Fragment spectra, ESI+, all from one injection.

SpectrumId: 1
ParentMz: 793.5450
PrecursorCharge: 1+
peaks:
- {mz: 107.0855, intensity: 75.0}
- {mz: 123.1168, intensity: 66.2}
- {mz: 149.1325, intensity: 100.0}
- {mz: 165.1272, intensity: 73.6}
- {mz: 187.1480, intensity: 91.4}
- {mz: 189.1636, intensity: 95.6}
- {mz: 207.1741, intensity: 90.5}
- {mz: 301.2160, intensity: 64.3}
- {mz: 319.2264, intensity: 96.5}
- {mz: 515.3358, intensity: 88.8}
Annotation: C45H77O11+; most likely C45H76O11 as [M+H]+. No structure assigned. (p = 0.86). tR 457 s.
Peak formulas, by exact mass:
m/z 107.0855 C8H11+
m/z 123.1168 C9H15+
m/z 149.1325 C11H17+
m/z 165.1272 C11H17O+
m/z 187.1480 C14H19+
m/z 189.1636 C14H21+
m/z 207.1741 C14H23O+
m/z 301.2160 C20H29O2+
m/z 319.2264 C20H31O3+
m/z 515.3358 C31H47O6+

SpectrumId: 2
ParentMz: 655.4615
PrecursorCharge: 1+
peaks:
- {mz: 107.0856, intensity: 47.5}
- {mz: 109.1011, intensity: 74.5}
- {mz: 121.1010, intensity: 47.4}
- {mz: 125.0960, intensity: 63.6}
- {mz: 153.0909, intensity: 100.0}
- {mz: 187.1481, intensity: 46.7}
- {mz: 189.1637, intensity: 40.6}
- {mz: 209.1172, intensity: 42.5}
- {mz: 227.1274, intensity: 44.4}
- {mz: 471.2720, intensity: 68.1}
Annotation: Low-mass fragments fit 125.0960 C8H13O+, 121.1010 C9H13+, 109.1011 C8H13+, 107.0856 C8H11+. No formula scored well. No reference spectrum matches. tR 457 s.

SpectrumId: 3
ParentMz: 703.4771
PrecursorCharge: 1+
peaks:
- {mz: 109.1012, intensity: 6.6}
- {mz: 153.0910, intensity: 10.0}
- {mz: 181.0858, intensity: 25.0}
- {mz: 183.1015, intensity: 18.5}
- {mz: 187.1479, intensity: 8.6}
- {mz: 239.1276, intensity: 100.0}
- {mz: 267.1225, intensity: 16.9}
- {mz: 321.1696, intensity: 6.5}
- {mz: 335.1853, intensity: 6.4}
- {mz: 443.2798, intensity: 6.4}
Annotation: Tentative composition C41H67O9+. (p = 0.52). tR 457 s.
Peak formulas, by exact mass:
m/z 109.1012 C8H13+
m/z 153.0910 C9H13O2+
m/z 181.0858 C10H13O3+
m/z 183.1015 C10H15O3+
m/z 187.1479 C14H19+
m/z 239.1276 C13H19O4+
m/z 267.1225 C14H19O5+
m/z 321.1696 C18H25O5+
m/z 335.1853 C19H27O5+
m/z 443.2798 C27H39O5+

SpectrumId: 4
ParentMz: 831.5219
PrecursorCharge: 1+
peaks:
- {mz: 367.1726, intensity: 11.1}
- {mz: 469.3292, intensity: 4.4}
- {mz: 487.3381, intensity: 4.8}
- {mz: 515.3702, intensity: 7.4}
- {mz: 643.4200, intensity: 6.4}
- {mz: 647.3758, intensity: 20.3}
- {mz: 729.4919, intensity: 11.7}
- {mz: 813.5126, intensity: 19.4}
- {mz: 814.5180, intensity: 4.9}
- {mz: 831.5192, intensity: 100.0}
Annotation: Tentative composition C45H76NaO12+. (p = 0.65). tR 460 s.
Peak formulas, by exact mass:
m/z 367.1726 C17H28NaO7+
m/z 487.3381 C28H48NaO5+
m/z 515.3702 C30H52NaO5+
m/z 647.3758 C34H56NaO10+ loss of C11H20O2
m/z 813.5126 C45H74NaO11+ loss of H2O
m/z 831.5192 C45H76NaO12+ (precursor)

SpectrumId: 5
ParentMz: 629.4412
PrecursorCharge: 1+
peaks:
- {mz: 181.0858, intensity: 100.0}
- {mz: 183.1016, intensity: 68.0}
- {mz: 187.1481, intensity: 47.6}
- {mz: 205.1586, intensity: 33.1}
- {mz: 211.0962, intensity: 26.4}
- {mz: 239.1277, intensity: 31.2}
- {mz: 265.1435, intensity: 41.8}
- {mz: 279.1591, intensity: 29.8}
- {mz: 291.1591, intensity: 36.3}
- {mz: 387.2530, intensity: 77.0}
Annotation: Tentative composition C38H61O7+. (p = 0.59). tR 462 s.
Peak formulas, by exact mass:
m/z 181.0858 C10H13O3+
m/z 183.1016 C10H15O3+
m/z 187.1481 C14H19+
m/z 205.1586 C14H21O+
m/z 211.0962 C11H15O4+
m/z 239.1277 C13H19O4+
m/z 265.1435 C15H21O4+
m/z 279.1591 C16H23O4+
m/z 291.1591 C17H23O4+
m/z 387.2530 C24H35O4+

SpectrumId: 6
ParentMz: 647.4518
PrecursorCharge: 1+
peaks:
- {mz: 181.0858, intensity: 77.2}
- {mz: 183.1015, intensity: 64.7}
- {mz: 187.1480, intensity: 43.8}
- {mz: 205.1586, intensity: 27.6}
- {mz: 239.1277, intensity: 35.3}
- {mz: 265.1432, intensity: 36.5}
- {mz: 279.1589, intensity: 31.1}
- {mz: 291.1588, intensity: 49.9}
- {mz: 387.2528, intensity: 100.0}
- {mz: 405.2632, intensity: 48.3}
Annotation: Formula candidates: C38H63O8+, score 0.74. If right, neutral C38H62O8, [M+H]+. Assuming C38H63O8+: fragments: 405.2632 C24H37O5+, 387.2528 C24H35O4+, 291.1588 C17H23O4+, 279.1589 C16H23O4+, 265.1432 C15H21O4+, 239.1277 C13H19O4+, 205.1586 C14H21O+, 187.1480 C14H19+, 183.1015 C10H15O3+, 181.0858 C10H13O3+. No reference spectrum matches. tR 462 s.

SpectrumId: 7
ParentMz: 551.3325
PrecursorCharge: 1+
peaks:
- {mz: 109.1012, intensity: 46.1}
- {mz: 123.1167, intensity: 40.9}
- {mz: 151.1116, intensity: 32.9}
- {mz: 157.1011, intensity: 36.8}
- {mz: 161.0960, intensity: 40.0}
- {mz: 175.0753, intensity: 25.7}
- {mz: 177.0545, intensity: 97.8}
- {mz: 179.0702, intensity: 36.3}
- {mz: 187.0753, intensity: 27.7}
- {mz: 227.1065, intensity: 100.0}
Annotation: Formula candidates: C29H47N2O8+, score 0.57; C27H52O9P+, score 0.31. Assuming C29H47N2O8+: fragment formulas: 227.1065 C15H15O2+, 187.0753 C12H11O2+, 179.0702 C10H11O3+, 177.0545 C10H9O3+, 175.0753 C11H11O2+, 161.0960 C11H13O+, 157.1011 C12H13+, 151.1116 C10H15O+, 123.1167 C9H15+, 109.1012 C8H13+. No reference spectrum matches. tR 463 s.

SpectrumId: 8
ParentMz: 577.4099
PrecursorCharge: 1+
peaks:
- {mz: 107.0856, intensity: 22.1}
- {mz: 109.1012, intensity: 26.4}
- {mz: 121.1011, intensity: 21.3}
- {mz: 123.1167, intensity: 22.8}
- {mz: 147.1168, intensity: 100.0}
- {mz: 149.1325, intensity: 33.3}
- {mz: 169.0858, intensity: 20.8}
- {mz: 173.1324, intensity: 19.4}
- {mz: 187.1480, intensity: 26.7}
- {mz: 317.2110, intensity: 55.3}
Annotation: C34H57O7+; most likely C34H56O7 as [M+H]+. No structure assigned. (p = 0.77). tR 464 s.
Peak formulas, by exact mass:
m/z 107.0856 C8H11+
m/z 109.1012 C8H13+
m/z 121.1011 C9H13+
m/z 123.1167 C9H15+
m/z 147.1168 C11H15+
m/z 149.1325 C11H17+
m/z 169.0858 C9H13O3+
m/z 173.1324 C13H17+
m/z 187.1480 C14H19+
m/z 317.2110 C20H29O3+

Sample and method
Sample origin: Streptomyces sp.
Mass spectrometer: Q Exactive
Study design: Culture extracts of about 100 Streptomyces strains grown on ISP-2 agar medium were profiled by untargeted LC-MS/MS to expand public MS/MS data on actinomycete natural products. The design is a survey of many strains, with no treatment comparison.
Sample metadata: medium: ISP-2 agar; material: culture extract; extract: methanol; time: 14 days; method: C18 reversed phase, positive mode DDA, Q Exactive
Title: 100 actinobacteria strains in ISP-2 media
